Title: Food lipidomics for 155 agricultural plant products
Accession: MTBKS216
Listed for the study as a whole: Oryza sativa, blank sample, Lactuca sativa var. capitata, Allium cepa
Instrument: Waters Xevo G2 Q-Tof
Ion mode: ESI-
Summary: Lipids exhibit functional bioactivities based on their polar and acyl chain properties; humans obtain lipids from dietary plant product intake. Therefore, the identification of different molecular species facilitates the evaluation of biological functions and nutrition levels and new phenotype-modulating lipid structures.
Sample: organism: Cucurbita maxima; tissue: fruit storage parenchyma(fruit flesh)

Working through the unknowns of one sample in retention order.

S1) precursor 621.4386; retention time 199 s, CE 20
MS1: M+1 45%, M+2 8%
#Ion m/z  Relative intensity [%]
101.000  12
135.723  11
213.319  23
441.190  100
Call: Tentative composition C36H61O8-. A better scan would help confirm this. Some main peaks are unassigned, so the spectrum may be mixed.

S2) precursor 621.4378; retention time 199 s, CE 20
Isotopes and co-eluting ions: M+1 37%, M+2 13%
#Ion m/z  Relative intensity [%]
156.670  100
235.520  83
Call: Tentative composition C36H61O8-. A better scan would help confirm this. Some main peaks are unassigned, so the spectrum may be mixed.

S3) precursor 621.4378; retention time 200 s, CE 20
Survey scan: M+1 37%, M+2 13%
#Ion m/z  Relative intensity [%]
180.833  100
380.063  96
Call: Tentative composition C36H61O8-. A better scan would help confirm this. Some main peaks are unassigned, so the spectrum may be mixed.

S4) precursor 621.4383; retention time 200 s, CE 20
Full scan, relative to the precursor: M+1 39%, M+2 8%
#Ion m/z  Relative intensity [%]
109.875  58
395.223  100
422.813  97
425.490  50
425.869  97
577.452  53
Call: Tentative composition C36H61O8-. A better scan would help confirm this. Some main peaks are unassigned, so the spectrum may be mixed.

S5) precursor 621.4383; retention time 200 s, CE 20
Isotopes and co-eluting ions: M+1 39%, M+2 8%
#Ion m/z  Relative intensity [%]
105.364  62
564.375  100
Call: Tentative composition C36H61O8-. A better scan would help confirm this. Some main peaks are unassigned, so the spectrum may be mixed.

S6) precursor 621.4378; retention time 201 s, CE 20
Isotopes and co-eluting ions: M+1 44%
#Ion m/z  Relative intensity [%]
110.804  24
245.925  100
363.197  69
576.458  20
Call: Tentative composition C36H61O8-. A better scan would help confirm this. Some main peaks are unassigned, so the spectrum may be mixed.

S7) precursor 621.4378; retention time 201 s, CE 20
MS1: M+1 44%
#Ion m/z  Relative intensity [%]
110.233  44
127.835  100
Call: Tentative composition C36H61O8-. A better scan would help confirm this. Some main peaks are unassigned, so the spectrum may be mixed.

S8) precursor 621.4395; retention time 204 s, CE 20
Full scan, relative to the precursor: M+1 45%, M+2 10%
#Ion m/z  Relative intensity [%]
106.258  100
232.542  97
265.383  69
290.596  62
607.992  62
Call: Tentative composition C36H61O8-. A better scan would help confirm this. Some main peaks are unassigned, so the spectrum may be mixed.

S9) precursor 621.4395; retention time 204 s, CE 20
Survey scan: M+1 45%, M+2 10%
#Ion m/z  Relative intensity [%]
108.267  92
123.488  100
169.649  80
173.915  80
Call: Tentative composition C36H61O8-. A better scan would help confirm this. Some main peaks are unassigned, so the spectrum may be mixed.

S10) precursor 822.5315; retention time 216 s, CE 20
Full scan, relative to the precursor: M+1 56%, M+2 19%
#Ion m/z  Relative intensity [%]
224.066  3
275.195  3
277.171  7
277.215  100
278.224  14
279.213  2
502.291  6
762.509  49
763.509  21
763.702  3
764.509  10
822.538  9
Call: A weak lead: PC 36:6, C44H76NO8P, [M+HCOO]-.
Peaks:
  822.538 C45H77NO10P- (precursor)
  762.509 C43H73NO8P-
  502.291 C25H45NO7P-
  277.215 C18H29O2-

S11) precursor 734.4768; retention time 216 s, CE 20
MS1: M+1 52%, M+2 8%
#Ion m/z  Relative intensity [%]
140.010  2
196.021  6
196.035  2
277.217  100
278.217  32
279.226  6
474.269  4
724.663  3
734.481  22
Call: C41H69NO8P-; most likely C41H70NO8P as [M-H]-. No structure assigned. Class: Glycerophospholipids.
Chance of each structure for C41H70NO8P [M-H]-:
  CCC=CCC=CCC=CCCCCCCCC(=O)OCC(O)COP(=O)(O)OCCNC(=O)CCCCC=CCC=CCC=CCCCCC: 0.12
  other: 0.88
Peaks:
  734.481 C41H69NO8P- (precursor)
  277.217 C18H29O2-

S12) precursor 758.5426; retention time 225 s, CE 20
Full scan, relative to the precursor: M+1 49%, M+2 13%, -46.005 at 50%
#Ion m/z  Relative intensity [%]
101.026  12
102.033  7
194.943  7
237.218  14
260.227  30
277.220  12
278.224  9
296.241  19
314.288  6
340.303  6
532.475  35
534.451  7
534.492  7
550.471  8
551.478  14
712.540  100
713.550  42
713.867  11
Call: Tentative composition C41H76NO11-.
Peaks:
  712.540 C40H74NO9-
  551.478 C38H63O2-
  550.471 C30H64NO7-
  534.492 C34H64NO3-
  534.451 C33H60NO4-
  532.475 C34H62NO3-
  340.303 C24H38N-
  314.288 C22H36N-
  296.241 C21H30N-
  277.220 C18H29O2-
  101.026 C4H5O3-

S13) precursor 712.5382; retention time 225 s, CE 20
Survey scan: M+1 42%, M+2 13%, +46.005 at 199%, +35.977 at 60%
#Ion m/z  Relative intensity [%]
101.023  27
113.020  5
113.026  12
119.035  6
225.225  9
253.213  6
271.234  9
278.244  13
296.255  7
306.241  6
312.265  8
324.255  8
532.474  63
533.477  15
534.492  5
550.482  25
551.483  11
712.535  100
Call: A weak lead: HexCer 34:2;O3, C40H75NO9, [M-H]-.
Peaks:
  712.535 C40H74NO9- (precursor)
  550.482 C34H64NO4-
  534.492 C34H64NO3-
  532.474 C34H62NO3-
  324.255 C19H34NO3-
  225.225 C15H29O-
  119.035 C4H7O4-
  113.026 C5H5O3-
  101.023 C4H5O3-

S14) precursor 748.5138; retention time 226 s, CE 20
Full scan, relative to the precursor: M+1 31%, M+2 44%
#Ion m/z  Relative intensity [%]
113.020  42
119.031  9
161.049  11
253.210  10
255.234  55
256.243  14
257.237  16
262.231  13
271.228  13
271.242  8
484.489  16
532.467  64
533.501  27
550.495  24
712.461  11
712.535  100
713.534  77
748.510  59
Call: A weak lead: HexCer 34:2;O3, C40H75NO9, [M+Cl]-. Another ion of the same compound would help confirm this.
Peaks:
  748.510 C40H75ClNO9- (precursor)
  712.535 C40H74NO9-
  550.495 C38H64NO-
  532.467 C35H63ClN-
  484.489 C34H62N-
  271.242 C20H31-
  271.228 C16H31O3-
  262.231 C15H33ClN-
  255.234 C16H31O2-

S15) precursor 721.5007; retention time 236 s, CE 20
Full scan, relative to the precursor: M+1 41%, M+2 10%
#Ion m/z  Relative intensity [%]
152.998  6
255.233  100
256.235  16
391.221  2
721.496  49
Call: Tentative composition C38H74O10P-.
Peaks:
  721.496 C38H74O10P- (precursor)
  255.233 C16H31O2-

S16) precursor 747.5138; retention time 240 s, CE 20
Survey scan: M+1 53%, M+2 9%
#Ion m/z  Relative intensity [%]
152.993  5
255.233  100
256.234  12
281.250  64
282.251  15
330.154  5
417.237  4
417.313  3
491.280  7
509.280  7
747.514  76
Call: Tentative composition C40H76O10P-.
Peaks:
  747.514 C40H76O10P- (precursor)
  491.280 C24H44O8P-
  281.250 C18H33O2-
  255.233 C16H31O2-

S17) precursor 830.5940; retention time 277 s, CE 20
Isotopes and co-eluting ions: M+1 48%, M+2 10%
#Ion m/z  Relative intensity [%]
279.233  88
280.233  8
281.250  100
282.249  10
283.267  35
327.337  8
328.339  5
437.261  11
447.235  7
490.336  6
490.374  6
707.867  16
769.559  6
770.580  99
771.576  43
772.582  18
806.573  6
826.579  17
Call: A weak lead: PC 36:2, C44H84NO8P, [M+HCOO]-.
Peaks:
  490.374 C26H52NO7-
  283.267 C18H35O2-
  281.250 C18H33O2-
  279.233 C18H31O2-

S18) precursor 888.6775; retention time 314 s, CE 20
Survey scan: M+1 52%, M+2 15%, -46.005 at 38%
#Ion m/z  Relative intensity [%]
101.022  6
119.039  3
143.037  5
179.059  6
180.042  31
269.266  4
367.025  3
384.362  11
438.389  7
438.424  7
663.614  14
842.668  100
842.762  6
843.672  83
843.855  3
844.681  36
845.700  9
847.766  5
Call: Tentative composition C49H94NO12-.
Peaks:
  844.681 C48H94NO10-
  842.668 C48H92NO10-
  663.614 C46H79O2-
  384.362 C27H46N-
  143.037 C6H7O4-

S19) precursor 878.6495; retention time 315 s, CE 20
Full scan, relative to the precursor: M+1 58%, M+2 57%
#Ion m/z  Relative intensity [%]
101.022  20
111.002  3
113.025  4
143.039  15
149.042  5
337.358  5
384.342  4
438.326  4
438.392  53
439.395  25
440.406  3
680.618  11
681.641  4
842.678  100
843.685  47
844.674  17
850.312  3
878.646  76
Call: A weak lead: HexCer 42:1;O4, C48H93NO10, [M+Cl]-.
Peaks:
  878.646 C48H93ClNO10- (precursor)
  842.678 C48H92NO10-
  681.641 C43H85O5-
  438.326 C25H44NO5-
  384.342 C24H47ClN-
  113.025 C5H5O3-

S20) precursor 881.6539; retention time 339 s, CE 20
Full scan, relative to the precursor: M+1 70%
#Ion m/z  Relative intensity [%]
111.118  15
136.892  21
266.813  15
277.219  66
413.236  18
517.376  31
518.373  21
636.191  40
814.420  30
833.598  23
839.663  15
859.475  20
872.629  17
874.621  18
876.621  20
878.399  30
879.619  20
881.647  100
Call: Tentative composition C54H89O9-. A better scan would help confirm this.

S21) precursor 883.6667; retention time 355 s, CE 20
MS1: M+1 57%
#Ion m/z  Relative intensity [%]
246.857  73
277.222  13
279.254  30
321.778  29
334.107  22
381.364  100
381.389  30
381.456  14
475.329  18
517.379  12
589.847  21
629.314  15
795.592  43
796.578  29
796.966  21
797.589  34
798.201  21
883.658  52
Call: Tentative composition C54H91O9-. A better scan would help confirm this. Some main peaks are unassigned, so the spectrum may be mixed.
